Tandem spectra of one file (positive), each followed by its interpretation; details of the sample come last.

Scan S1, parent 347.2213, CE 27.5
93.0704:154 C7H9+ | 105.0702:119 C8H9+ | 121.1012:111 C9H13+ | 125.0961:159 C8H13O+ | 133.1014:125 C10H13+ | 135.1170:112 C10H15+ | 145.1011:127 C11H13+ | 147.0802:113 C10H11O+ | 151.1117:211 C10H15O+ | 159.1168:161 C12H15+ | 173.0963:197 C12H13O+ | 173.1326:124 C13H17+ | 187.1118:271 C13H15O+ | 293.1901:120 C21H25O+ | 311.2004:241 C21H27O2+ | 329.1745:294 | 329.2110:285 C21H29O3+ | 347.2219:999 C21H31O4+ (precursor)
What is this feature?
Composition C21H31O4+; not identified further.
Ranked candidates for C21H30O4 [M+H]+: CC(=O)C1CCC2C3=CC(=O)C4CC(O)C(O)CC4(C)C3CCC12C: 0.14; CC(=O)C1CCC2C3CC(O)C4=CC(=O)CC(O)C4(C)C3CCC12C: 0.07; CC(=O)C1CCC2C3C(=O)C=C4CC(O)CCC4(C)C3C(O)CC12C: 0.05; none of these: 0.74

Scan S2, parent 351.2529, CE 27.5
67.0551:177 C5H7+ | 79.0550:167 C6H7+ | 81.0706:236 C6H9+ | 91.0548:198 C7H7+ | 93.0704:360 C7H9+ | 95.0861:174 C7H11+ | 105.0702:277 C8H9+ | 107.0859:279 C8H11+ | 119.0856:331 C9H11+ | 121.1014:218 C9H13+ | 133.1013:315 C10H13+ | 135.1169:200 C10H15+ | 147.1168:293 C11H15+ | 159.1164:147 C12H15+ | 161.1321:208 C12H17+ | 241.1950:138 C18H25+ | 259.2056:519 C18H27O+ | 351.2527:999 C21H35O4+ (precursor)
What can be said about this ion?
Likely formula C21H34O4 ([M+H]+, ion C21H35O4+).

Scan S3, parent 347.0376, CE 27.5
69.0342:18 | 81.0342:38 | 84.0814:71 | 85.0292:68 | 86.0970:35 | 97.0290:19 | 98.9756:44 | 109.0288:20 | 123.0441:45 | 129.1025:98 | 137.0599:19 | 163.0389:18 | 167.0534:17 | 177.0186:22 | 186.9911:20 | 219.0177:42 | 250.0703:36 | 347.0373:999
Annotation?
Small ions: 137.0599 C8H9O2+, 129.1025 C6H13N2O+, 123.0441 C7H7O2+, 109.0288 C6H5O2+. Formula: undetermined. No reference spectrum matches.

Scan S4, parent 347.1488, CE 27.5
219.0811:339 C16H11O+ | 221.0592:203 | 225.0907:416 C15H13O2+ | 235.0747:307 C16H11O2+ | 236.0831:203 C16H12O2+• | 247.0751:276 C17H11O2+ | 251.1068:226 C17H15O2+ | 253.0860:311 C16H13O3+ | 264.0776:198 C17H12O3+• | 267.1006:236 | 270.0885:206 C16H14O4+• | 279.1018:427 C18H15O3+ | 285.1120:827 C17H17O4+ | 299.1279:235 C18H19O4+ | 303.1225:546 C17H19O5+ | 311.1277:301 C19H19O4+ | 329.1399:999 | 329.1743:228
What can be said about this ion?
Likely formula C19H22O6 ([M+H]+, ion C19H23O6+).
Ranked candidates for C19H22O6 [M+H]+: Cedrusin, COc1cc(C2Oc3c(O)cc(CCCO)cc3C2CO)ccc1O: 0.15; COc1cc(C2Oc3c(OC)cc(CCO)cc3C2CO)ccc1O: 0.07; COc1cc(C2Oc3c(O)cc(CC(C)O)cc3C2CO)ccc1O: 0.07; COc1cc(C2Oc3c(OC)cc(C(C)O)cc3C2CO)ccc1O (in silico): 0.05; none of these: 0.66

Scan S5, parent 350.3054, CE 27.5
55.0550:45 C4H7+ | 67.0551:83 C5H7+ | 69.0707:108 C5H9+ | 70.0293:45 C3H4NO+ | 81.0706:112 C6H9+ | 83.0860:61 C6H11+ | 88.0763:999 C4H10NO+ | 95.0860:102 C7H11+ | 109.1015:57 C8H13+ | 114.0552:118 C5H8NO2+ | 350.3059:707 C22H40NO2+ (precursor)
Annotation?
Likely formula C22H39NO2 ([M+H]+, ion C22H40NO2+).
Ranked candidates for C22H39NO2 [M+H]+: 1-morpholin-4-yloctadeca-9,12-dien-1-one, CCCCCC=CCC=CCCCCCCCC(=O)N1CCOCC1: 0.40; none of these: 0.60

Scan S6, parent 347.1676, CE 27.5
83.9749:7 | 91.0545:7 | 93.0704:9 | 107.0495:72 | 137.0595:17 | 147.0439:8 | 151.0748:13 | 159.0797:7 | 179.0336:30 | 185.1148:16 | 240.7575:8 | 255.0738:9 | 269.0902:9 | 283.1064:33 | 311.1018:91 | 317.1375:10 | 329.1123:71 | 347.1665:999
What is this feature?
Precursor loses C6H10O5 to 185.1148. Small ions: 107.0495 C7H7O+, 93.0704 C7H9+, 91.0545 C7H7+. Formula: undetermined. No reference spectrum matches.

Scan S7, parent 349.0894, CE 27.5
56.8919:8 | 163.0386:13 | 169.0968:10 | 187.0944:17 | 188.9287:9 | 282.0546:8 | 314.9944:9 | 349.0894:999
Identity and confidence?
Best ion formula, uncertain: C15H18NaO8+.

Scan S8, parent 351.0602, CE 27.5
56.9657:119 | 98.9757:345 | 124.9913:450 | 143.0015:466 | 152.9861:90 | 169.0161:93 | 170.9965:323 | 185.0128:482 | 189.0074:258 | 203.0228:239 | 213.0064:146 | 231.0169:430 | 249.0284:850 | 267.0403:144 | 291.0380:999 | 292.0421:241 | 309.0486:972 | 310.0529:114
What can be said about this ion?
Likely metal adduct ion.

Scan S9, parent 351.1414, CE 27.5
71.0500:11 C4H7O+ | 73.0292:11 C3H5O2+ | 105.0704:15 C8H9+ | 107.0858:17 C8H11+ | 119.0858:15 C9H11+ | 121.1014:19 C9H13+ | 131.0858:34 C10H11+ | 133.1012:16 C10H13+ | 135.0810:12 C9H11O+ | 135.1163:12 C10H15+ | 143.0849:12 C11H11+ | 147.1166:13 C11H15+ | 189.0912:19 C12H13O2+ | 203.1067:34 C13H15O2+ | 219.1016:35 C13H15O3+ | 315.1955:29 | 333.2035:60 | 351.1413:999 C16H24NaO7+ (precursor)
Best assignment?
Best ion formula, uncertain: C16H24NaO7+.

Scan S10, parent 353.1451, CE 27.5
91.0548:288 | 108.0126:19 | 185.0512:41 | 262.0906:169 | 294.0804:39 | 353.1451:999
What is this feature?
Best structure, with high confidence: Benzyltriphenylphosphonium, c1ccc(C[P+](c2ccccc2)(c2ccccc2)c2ccccc2)cc1 (C25H22P, [M]+).

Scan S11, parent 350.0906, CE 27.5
67.0551:40 C5H7+ | 69.0344:52 C4H5O+ | 85.0291:166 C4H5O2+ | 97.0289:41 C5H5O2+ | 153.0547:55 C8H9O3+ | 170.0270:98 C7H8NO2S+ | 188.0376:999 C7H10NO3S+ | 350.0905:103 C13H20NO8S+ (precursor)
Best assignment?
Likely formula C13H19NO8S ([M+H]+, ion C13H20NO8S+).

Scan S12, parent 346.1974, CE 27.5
72.0816:646 C4H10N+ | 86.0971:999 C5H12N+ | 107.0495:80 C7H7O+ | 185.1648:352 C10H21N2O+ | 213.1597:414 C11H21N2O2+ | 346.1969:85 C15H28N3O6+ (precursor)
What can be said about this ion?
Likely formula C15H27N3O6 ([M+H]+, ion C15H28N3O6+). Likely class: Polypeptides.
Ranked candidates for C15H27N3O6 [M+H]+: Leu-Val-Asp, CC(C)CC(N)C(=O)NC(C(=O)NC(CC(=O)O)C(=O)O)C(C)C: 0.30; Ile-Val-Asp, CCC(C)C(N)C(=O)NC(C(=O)NC(CC(=O)O)C(=O)O)C(C)C: 0.10; none of these: 0.60

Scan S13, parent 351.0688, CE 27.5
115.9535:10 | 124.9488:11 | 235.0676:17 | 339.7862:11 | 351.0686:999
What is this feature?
Likely inorganic or metal-containing ion.

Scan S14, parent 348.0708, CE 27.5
97.0291:42 C5H5O2+ | 136.0619:999 C5H6N5+ protonated adenine | 348.0714:131 C10H15N5O7P+ (precursor)
What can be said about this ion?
Likely adenosine 5'-monophosphate, Nc1ncnc2c1ncn2C1OC(COP(=O)(O)O)C(O)C1O (C10H14N5O7P, [M+H]+). Likely class: Purine nucleotides.
Ranked candidates for C10H14N5O7P [M+H]+: adenosine 5'-monophosphate, Nc1ncnc2c1ncn2C1OC(COP(=O)(O)O)C(O)C1O: 0.76; 2'-Adenylic acid, Nc1ncnc2c1ncn2C1OC(CO)C(O)C1OP(=O)(O)O: 0.03; none of these: 0.21

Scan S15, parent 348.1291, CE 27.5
85.0291:166 C4H5O2+ | 97.0289:95 C5H5O2+ | 123.0443:573 C7H7O2+ | 136.0619:999 | 150.0552:41 C8H8NO2+ | 151.0390:174 C8H7O3+ | 168.0655:52 C8H10NO3+ | 169.0495:320 C8H9O4+ | 186.0759:62 C8H12NO4+ | 348.1260:43 C14H22NO9+ (precursor)
Annotation?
Likely formula C14H18O9 ([M+NH4]+, ion C14H22NO9+). Likely class: Organooxygen compounds.
Ranked candidates for C14H18O9 [M+NH4]+: O=C(O)Cc1ccc(O)cc1OC1OC(CO)C(O)C(O)C1O: 0.44; Phenylacetic acid + 2O, O-Hex, O=C(O)Cc1cc(O)ccc1OC1OC(CO)C(O)C(O)C1O: 0.17; O=C(O)Cc1ccc(O)c(OC2OC(CO)C(O)C(O)C2O)c1: 0.05; none of these: 0.34

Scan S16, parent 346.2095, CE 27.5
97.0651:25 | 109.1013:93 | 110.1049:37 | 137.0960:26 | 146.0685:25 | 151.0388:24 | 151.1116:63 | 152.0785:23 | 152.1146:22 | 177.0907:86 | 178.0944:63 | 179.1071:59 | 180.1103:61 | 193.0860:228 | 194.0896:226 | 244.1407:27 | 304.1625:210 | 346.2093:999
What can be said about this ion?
Precursor loses C3H6 to 304.1625. Small ions: 151.1116 C10H15O+, 151.0388 C8H7O3+, 137.0960 C9H13O+, 109.1013 C8H13+, 97.0651 C6H9O+. Formula: undetermined. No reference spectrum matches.

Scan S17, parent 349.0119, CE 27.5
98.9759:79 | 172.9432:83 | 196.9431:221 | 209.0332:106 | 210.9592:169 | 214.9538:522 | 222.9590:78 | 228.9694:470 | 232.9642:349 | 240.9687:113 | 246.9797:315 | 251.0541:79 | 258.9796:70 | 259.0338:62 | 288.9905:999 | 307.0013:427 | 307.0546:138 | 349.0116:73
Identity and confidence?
Precursor loses C2H2O to 307.0013, C2H4O2 to 288.9905. Formula: undetermined. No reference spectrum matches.

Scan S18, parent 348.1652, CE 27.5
69.0342:71 C4H5O+ | 85.0290:332 C4H5O2+ | 97.0288:104 C5H5O2+ | 105.0703:42 C8H9+ | 123.0442:999 C7H7O2+ | 133.0648:244 C9H9O+ | 145.0495:78 C6H9O4+ | 151.0754:549 C9H11O2+ | 169.0857:599 C9H13O3+
Which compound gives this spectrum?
Tentatively OCCCc1ccc(OC2OC(CO)C(O)C(O)C2O)c(O)c1 or a related isomer (C15H22O8, [M+NH4]+).
Ranked candidates for C15H22O8 [M+NH4]+: OCCCc1ccc(OC2OC(CO)C(O)C(O)C2O)c(O)c1: 0.26; 3-(3,4-Dihydroxyphenyl)-1-propanol 3'-glucoside, OCCCc1ccc(O)c(OC2OC(CO)C(O)C(O)C2O)c1: 0.10; COc1cc(CCO)ccc1OC1OC(CO)C(O)C(O)C1O: 0.05; OCC1OC(OCCCc2ccc(O)c(O)c2)C(O)C(O)C1O (in silico): 0.04; none of these: 0.55

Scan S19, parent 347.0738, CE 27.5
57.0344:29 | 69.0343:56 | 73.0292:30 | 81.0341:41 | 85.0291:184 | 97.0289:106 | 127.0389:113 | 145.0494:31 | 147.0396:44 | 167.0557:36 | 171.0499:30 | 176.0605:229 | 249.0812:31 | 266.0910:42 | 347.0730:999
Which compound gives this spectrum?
Small ions: 145.0494 C6H9O4+, 127.0389 C6H7O3+, 97.0289 C5H5O2+. Formula: undetermined. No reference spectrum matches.

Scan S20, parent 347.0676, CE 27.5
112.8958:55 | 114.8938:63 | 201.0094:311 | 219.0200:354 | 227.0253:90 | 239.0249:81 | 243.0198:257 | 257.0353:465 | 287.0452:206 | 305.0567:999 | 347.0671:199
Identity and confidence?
Precursor loses C2H2O to 305.0567, C6H10O4 to 201.0094. Formula: undetermined. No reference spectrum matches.

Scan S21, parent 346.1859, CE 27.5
85.0291:238 C4H5O2+ | 97.0286:47 C5H5O2+ | 107.0495:999 C7H7O+ | 127.0391:40 C6H7O3+ | 149.0961:300 C10H13O+ | 173.0591:52 C11H9O2+
Best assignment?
Tentatively Rhododendrin, CC(CCc1ccc(O)cc1)OC1OC(CO)C(O)C(O)C1O or a related isomer (C16H24O7, [M+NH4]+). Likely class: Fatty Acyls.
Ranked candidates for C16H24O7 [M+NH4]+: Rhododendrin, CC(CCc1ccc(O)cc1)OC1OC(CO)C(O)C(O)C1O: 0.70; CC(O)CCc1ccc(OC2OC(CO)C(O)C(O)C2O)cc1: 0.06; none of these: 0.24

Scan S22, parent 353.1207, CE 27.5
91.8889:10 | 152.0173:9 | 160.0791:9 | 185.0421:38 C6H10NaO5+ | 353.1205:999 C15H22NaO8+ (precursor)
Which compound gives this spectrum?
Likely formula C15H22O8 ([M+Na]+, ion C15H22NaO8+).

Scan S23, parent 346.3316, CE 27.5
57.0709:61 C4H9+ | 70.0660:104 C4H8N+ | 71.0863:35 C5H11+ | 88.0763:249 C4H10NO+ | 102.0919:145 C5H12NO+ | 284.2946:719 C18H38NO+ | 328.3204:41 C20H42NO2+ | 346.3315:999 C20H44NO3+ (precursor)
What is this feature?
Tentatively 2-[2-(2-hydroxyethoxy)ethyl-tetradecylamino]ethanol, CCCCCCCCCCCCCCN(CCO)CCOCCO or a related isomer (C20H43NO3, [M+H]+).
Ranked candidates for C20H43NO3 [M+H]+: 2-[2-(2-hydroxyethoxy)ethyl-tetradecylamino]ethanol, CCCCCCCCCCCCCCN(CCO)CCOCCO: 0.54; none of these: 0.46

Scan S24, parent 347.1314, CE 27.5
103.9739:5 | 119.0488:6 C8H7O+ | 121.0645:7 C8H9O+ | 148.0476:6 | 185.0778:6 C7H14NaO4+ | 208.1365:6 | 272.1040:21 | 287.1107:24 C11H20NaO7+ | 298.9843:6 | 347.1313:999 C13H24NaO9+ (precursor)
What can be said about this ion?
Best ion formula, uncertain: C13H24NaO9+.
Ranked candidates for C13H24O9 [M+Na]+: CC(=O)OC(C)C(O)CCOC1OC(CO)C(O)C(O)C1O: 0.14; CCC(O)(C(=O)OC)C(C)OC1OC(CO)C(O)C(O)C1O: 0.05; none of these: 0.81

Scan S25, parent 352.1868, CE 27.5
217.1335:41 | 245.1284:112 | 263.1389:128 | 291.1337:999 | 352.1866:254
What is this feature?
Candidate ion formulas, none certain: C17H26N3O5+ 0.88. Top candidate: [M+H]+ of C17H25N3O5. Under C17H26N3O5+: peaks explained: 291.1337 C15H19N2O4+, 263.1389 C14H19N2O3+, 245.1284 C14H17N2O2+, 217.1335 C13H17N2O+. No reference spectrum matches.

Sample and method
Study organism: Taxus wallichiana var. chinensis
Mass spectrometer: Q Exactive
Dataset: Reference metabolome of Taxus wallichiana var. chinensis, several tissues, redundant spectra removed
